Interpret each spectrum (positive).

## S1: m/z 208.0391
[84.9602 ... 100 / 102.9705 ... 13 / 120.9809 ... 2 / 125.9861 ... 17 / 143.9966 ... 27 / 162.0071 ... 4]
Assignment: Reads as calcium adduct ion (CaC7H10N3O2+). Observed at 4.9 min.

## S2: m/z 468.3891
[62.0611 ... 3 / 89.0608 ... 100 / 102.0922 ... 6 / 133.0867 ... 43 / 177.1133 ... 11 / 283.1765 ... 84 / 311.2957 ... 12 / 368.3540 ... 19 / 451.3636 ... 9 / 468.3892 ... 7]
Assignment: Tentatively Hexaethylene glycol monododecyl ether, CCCCCCCCCCCCOCCOCCOCCOCCOCCOCCO or a related isomer (C24H50O7, [M+NH4]+). Likely class: Organooxygen compounds. Observed at 5.3 min.
Assigned peaks: 283.1765 C12H27O7+ (loss of C12H27N); 368.3540 C23H46NO2+ (loss of CH8O5); 451.3636 C24H51O7+ (loss of NH3); 468.3892 precursor
Chance of each structure for C24H50O7 [M+NH4]+: Hexaethylene glycol monododecyl ether, CCCCCCCCCCCCOCCOCCOCCOCCOCCOCCO 66%; not listed 34%

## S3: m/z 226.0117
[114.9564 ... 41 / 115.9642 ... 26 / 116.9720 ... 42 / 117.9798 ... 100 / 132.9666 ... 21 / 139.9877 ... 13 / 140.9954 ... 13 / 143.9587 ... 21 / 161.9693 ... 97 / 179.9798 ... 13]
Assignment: Likely inorganic or metal-containing ion. Observed at 5.3 min.

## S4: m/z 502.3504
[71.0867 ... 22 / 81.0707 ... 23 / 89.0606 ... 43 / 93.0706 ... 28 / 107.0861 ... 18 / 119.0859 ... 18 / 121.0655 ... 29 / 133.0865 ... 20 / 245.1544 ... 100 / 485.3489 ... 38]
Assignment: Best ion formula, uncertain: C30H48NO5+. Observed at 5.1 min.
Assigned peaks: 71.0867 C5H11+; 81.0707 C6H9+; 93.0706 C7H9+; 107.0861 C8H11+; 119.0859 C9H11+; 121.0655 C8H9O+; 245.1544 C16H21O2+; 485.3489 C30H47NO4+•

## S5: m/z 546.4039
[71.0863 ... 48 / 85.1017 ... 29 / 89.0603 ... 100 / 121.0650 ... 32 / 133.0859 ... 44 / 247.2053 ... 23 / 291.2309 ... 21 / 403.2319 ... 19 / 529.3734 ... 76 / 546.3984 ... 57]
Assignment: Tentatively CCCCCCCCCc1ccc(OCCOCCOCCOCCOCCOCCOCCO)cc1 (C29H52O8, [M+NH4]+). Likely class: Phenol ethers. Observed at 5.1 min.
Assigned peaks: 71.0863 C5H11+; 85.1017 C6H13+; 121.0650 C8H9O+; 247.2053 C17H27O+; 291.2309 C19H31O2+; 403.2319 C20H35O8+ (loss of C9H21N); 529.3734 C29H53O8+ (loss of NH3); 546.3984 precursor
Chance of each structure for C29H52O8 [M+NH4]+: CCCCCCCCCc1ccc(OCCOCCOCCOCCOCCOCCOCCO)cc1 55%; CCCCCCC(C)(C)c1ccc(OCCOCCOCCOCCOCCOCCOCCO)cc1 9%; CCC(C)CCC(CC)c1ccc(OCCOCCOCCOCCOCCOCCOCCO)cc1 4%; not listed 32%

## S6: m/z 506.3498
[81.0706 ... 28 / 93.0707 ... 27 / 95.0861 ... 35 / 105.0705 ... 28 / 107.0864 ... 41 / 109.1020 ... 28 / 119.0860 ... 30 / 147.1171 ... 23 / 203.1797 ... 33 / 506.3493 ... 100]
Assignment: Best ion formula, uncertain: C29H48NO6+. Observed at 5.2 min.
Assigned peaks: 81.0706 C6H9+; 93.0707 C7H9+; 95.0861 C7H11+; 105.0705 C8H9+; 107.0864 C8H11+; 109.1020 C8H13+; 119.0860 C9H11+; 147.1171 C11H15+; 203.1797 C15H23+; 506.3493 precursor

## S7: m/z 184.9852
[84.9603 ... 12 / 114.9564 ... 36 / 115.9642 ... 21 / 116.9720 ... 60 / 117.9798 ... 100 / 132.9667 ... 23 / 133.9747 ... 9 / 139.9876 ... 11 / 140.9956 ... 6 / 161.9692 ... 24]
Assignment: Likely inorganic or metal-containing ion. Observed at 5.2 min.

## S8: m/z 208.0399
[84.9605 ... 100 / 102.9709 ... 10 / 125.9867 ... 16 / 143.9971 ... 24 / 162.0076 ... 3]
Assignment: Reads as calcium adduct ion (CaC7H10N3O2+). Observed at 5.0 min.

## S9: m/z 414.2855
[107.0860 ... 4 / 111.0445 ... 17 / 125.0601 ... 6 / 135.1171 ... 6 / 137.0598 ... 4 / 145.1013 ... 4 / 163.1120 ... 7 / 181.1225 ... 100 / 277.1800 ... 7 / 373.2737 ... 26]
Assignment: Best ion formula, uncertain: C22H40NO6+. Observed at 4.9 min.
Assigned peaks: 107.0860 C8H11+; 111.0445 C6H7O2+; 125.0601 C7H9O2+; 135.1171 C10H15+; 137.0598 C8H9O2+; 145.1013 C11H13+; 163.1120 C11H15O+; 181.1225 C11H17O2+

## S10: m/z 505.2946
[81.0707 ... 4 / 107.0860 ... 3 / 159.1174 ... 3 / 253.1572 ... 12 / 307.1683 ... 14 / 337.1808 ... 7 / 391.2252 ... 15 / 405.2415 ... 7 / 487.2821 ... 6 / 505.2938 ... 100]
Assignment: Likely formula C30H42O5 ([M+Na]+, ion C30H42NaO5+). This ion alone may not settle the call. Observed at 5.0 min.
Assigned peaks: 81.0707 C6H9+; 107.0860 C8H11+; 159.1174 C12H15+; 253.1572 C16H22NaO+; 487.2821 C30H40NaO4+ (loss of H2O); 505.2938 precursor

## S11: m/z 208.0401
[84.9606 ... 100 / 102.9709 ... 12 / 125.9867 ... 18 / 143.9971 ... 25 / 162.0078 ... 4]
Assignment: Reads as calcium adduct ion (CaC7H10N3O2+). Observed at 5.1 min.

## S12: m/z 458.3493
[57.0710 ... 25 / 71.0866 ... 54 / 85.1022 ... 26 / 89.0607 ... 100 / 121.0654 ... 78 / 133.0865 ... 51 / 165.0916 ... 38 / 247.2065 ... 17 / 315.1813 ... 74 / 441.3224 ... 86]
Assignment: Tentatively CCCCCCC(C)(C)c1ccc(OCCOCCOCCOCCOCCO)cc1 or a related isomer (C25H44O6, [M+NH4]+). Likely class: Benzene and substituted derivatives. Observed at 5.2 min.
Assigned peaks: 57.0710 C4H9+; 71.0866 C5H11+; 85.1022 C6H13+; 121.0654 C8H9O+; 165.0916 C10H13O2+; 247.2065 C17H27O+; 315.1813 C16H27O6+ (loss of C9H21N); 441.3224 C25H45O6+ (loss of NH3)
Chance of each structure for C25H44O6 [M+NH4]+: CCCCCCC(C)(C)c1ccc(OCCOCCOCCOCCOCCO)cc1 40%; CCCCCCCCCc1ccc(OCCOCCOCCOCCOCCO)cc1 12%; CCC(C)CCC(CC)c1ccc(OCCOCCOCCOCCOCCO)cc1 3%; not listed 45%

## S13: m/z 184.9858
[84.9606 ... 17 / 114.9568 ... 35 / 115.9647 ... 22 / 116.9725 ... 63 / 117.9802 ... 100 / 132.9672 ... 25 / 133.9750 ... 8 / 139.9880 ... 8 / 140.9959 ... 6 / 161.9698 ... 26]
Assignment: Likely inorganic or metal-containing ion. Observed at 5.0 min.

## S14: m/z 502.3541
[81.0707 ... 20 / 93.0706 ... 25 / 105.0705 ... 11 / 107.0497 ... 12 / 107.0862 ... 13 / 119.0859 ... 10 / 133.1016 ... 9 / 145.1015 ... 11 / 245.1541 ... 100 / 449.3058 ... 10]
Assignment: Best ion formula, uncertain: C30H48NO5+. Observed at 5.0 min.
Assigned peaks: 81.0707 C6H9+; 93.0706 C7H9+; 105.0705 C8H9+; 107.0497 C7H7O+; 107.0862 C8H11+; 119.0859 C9H11+; 133.1016 C10H13+; 145.1015 C11H13+; 245.1541 C16H21O2+; 449.3058 C30H41O3+ (loss of 2 H2O + NH3)

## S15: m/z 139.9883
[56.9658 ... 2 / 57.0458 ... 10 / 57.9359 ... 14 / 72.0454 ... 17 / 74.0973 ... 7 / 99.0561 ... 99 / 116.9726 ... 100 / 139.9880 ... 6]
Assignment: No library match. No formula scored well. Observed at 5.1 min.

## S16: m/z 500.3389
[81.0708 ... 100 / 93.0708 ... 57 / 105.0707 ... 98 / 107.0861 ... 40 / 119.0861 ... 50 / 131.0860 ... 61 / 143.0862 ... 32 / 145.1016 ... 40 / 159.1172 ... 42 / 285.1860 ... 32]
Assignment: Likely formula C30H42O5 ([M+NH4]+, ion C30H46NO5+). Observed at 5.0 min.
Assigned peaks: 81.0708 C6H9+; 93.0708 C7H9+; 105.0707 C8H9+; 107.0861 C8H11+; 119.0861 C9H11+; 131.0860 C10H11+; 143.0862 C11H11+; 145.1016 C11H13+; 159.1172 C12H15+; 285.1860 C19H25O2+

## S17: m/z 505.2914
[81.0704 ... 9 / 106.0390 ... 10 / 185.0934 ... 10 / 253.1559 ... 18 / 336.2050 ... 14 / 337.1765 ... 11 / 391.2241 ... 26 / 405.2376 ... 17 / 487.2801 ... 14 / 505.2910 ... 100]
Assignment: Likely formula C30H42O5 ([M+Na]+, ion C30H42NaO5+). This ion alone may not settle the call. Observed at 4.9 min.
Assigned peaks: 81.0704 C6H9+; 185.0934 C11H14NaO+; 253.1559 C16H22NaO+; 336.2050 C21H29NaO2+•; 337.1765 C20H26NaO3+ (loss of C10H16O2); 391.2241 C24H32NaO3+ (loss of C6H10O2); 487.2801 C30H40NaO4+ (loss of H2O); 505.2910 precursor

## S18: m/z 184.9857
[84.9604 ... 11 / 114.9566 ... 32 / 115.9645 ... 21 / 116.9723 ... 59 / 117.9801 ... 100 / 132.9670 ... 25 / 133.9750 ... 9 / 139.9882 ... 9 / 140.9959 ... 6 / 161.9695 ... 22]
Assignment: Likely inorganic or metal-containing ion. Observed at 5.2 min.

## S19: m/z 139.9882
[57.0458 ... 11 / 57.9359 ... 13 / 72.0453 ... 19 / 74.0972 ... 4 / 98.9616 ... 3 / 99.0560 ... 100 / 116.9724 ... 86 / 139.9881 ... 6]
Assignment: Likely inorganic or metal-containing ion. A better scan would help confirm this. Observed at 5.1 min.

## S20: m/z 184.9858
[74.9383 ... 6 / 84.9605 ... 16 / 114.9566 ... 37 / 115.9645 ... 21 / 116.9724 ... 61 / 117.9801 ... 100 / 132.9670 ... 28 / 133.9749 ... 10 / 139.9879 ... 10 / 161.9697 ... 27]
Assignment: Likely inorganic or metal-containing ion. Observed at 4.9 min.

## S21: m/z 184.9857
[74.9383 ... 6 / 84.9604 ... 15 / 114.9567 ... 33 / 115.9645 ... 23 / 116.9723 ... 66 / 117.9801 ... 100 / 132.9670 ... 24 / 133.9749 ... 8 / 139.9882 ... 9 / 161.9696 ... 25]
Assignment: Likely inorganic or metal-containing ion. Observed at 4.9 min.

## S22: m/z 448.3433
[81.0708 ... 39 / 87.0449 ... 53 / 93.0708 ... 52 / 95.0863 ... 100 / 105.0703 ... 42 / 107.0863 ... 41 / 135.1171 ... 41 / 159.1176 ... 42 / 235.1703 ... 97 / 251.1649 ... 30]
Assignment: Best ion formula, uncertain: C27H46NO4+. Observed at 5.0 min.
Assigned peaks: 81.0708 C6H9+; 87.0449 C4H7O2+; 93.0708 C7H9+; 95.0863 C7H11+; 105.0703 C8H9+; 107.0863 C8H11+; 135.1171 C10H15+; 159.1176 C12H15+; 235.1703 C15H23O2+; 251.1649 C15H23O3+ (loss of C12H23NO)

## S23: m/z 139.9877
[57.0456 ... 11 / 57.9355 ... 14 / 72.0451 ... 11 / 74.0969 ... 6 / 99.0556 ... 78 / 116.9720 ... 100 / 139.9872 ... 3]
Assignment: Likely inorganic or metal-containing ion. A better scan would help confirm this. Observed at 5.3 min.

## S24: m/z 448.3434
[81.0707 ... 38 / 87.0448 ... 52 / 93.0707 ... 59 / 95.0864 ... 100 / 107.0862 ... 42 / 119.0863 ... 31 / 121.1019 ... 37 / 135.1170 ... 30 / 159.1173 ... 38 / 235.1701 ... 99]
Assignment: Best ion formula, uncertain: C27H46NO4+. Observed at 5.0 min.
Assigned peaks: 81.0707 C6H9+; 87.0448 C4H7O2+; 93.0707 C7H9+; 95.0864 C7H11+; 107.0862 C8H11+; 119.0863 C9H11+; 121.1019 C9H13+; 135.1170 C10H15+; 159.1173 C12H15+; 235.1701 C15H23O2+

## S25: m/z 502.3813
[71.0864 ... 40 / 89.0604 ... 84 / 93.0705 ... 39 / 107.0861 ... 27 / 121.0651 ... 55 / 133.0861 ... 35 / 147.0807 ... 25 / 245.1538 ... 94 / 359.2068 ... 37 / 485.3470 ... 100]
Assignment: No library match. No formula scored well. Fragments with one fitting formula: 107.0861 C8H11+, 93.0705 C7H9+, 89.0604 C4H9O2+, 71.0864 C5H11+. Observed at 5.2 min.

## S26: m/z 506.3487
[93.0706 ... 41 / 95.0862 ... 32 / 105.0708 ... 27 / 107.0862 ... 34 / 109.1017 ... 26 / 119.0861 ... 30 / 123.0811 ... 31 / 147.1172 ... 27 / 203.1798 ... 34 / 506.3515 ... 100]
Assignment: Best ion formula, uncertain: C29H48NO6+. Observed at 5.1 min.
Assigned peaks: 93.0706 C7H9+; 95.0862 C7H11+; 105.0708 C8H9+; 107.0862 C8H11+; 109.1017 C8H13+; 119.0861 C9H11+; 123.0811 C8H11O+; 147.1172 C11H15+; 203.1798 C15H23+; 506.3515 precursor

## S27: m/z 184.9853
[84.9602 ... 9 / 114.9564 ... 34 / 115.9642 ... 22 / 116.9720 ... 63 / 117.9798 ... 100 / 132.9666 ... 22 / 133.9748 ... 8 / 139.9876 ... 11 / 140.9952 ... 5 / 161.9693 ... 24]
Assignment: Likely inorganic or metal-containing ion. Observed at 5.3 min.

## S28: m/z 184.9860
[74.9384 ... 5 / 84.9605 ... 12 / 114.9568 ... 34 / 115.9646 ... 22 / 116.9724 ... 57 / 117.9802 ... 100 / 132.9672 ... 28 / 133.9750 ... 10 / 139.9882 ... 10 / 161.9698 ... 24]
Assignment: Likely inorganic or metal-containing ion. Observed at 5.0 min.

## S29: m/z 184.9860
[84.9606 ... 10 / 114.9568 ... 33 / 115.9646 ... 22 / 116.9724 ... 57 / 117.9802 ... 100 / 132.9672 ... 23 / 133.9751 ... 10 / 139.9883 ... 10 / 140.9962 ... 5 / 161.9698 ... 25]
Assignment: Likely inorganic or metal-containing ion. Observed at 5.1 min.

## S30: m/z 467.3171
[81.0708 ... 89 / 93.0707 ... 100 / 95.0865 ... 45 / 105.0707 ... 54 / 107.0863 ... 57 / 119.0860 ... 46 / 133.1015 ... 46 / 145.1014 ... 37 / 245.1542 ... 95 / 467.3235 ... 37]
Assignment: Best ion formula, uncertain: C30H43O4+. This ion alone may not settle the call. Observed at 5.0 min.
Assigned peaks: 81.0708 C6H9+; 93.0707 C7H9+; 95.0865 C7H11+; 105.0707 C8H9+; 107.0863 C8H11+; 119.0860 C9H11+; 133.1015 C10H13+; 145.1014 C11H13+; 245.1542 C16H21O2+

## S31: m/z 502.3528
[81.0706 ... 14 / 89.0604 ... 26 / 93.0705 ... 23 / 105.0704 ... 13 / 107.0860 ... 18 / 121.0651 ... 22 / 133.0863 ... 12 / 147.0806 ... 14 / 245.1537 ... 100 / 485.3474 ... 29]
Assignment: Best ion formula, uncertain: C30H48NO5+. Observed at 5.2 min.
Assigned peaks: 81.0706 C6H9+; 93.0705 C7H9+; 105.0704 C8H9+; 107.0860 C8H11+; 121.0651 C8H9O+; 147.0806 C10H11O+; 245.1537 C16H21O2+; 485.3474 C30H47NO4+•

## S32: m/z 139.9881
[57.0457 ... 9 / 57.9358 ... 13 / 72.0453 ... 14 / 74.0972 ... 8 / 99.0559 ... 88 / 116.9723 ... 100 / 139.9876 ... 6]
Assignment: Likely inorganic or metal-containing ion. A better scan would help confirm this. Observed at 5.2 min.

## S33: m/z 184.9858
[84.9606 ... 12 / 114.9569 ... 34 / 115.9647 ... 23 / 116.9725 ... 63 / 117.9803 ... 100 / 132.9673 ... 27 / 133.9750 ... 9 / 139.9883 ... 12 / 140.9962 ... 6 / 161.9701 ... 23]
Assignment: Likely inorganic or metal-containing ion. Observed at 5.1 min.

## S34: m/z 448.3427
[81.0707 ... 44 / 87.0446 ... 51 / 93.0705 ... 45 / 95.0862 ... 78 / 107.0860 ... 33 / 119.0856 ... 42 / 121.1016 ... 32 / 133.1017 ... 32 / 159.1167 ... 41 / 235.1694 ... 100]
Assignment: Best ion formula, uncertain: C27H46NO4+. Observed at 5.1 min.
Assigned peaks: 81.0707 C6H9+; 87.0446 C4H7O2+; 93.0705 C7H9+; 95.0862 C7H11+; 107.0860 C8H11+; 119.0856 C9H11+; 121.1016 C9H13+; 133.1017 C10H13+; 159.1167 C12H15+; 235.1694 C15H23O2+

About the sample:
Organism: Globba schomburgkii
Acquired on: Q Exactive
Sample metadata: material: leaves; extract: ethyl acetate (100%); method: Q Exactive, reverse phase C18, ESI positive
Study: sdiv ecometabolomics toydataset
MassIVE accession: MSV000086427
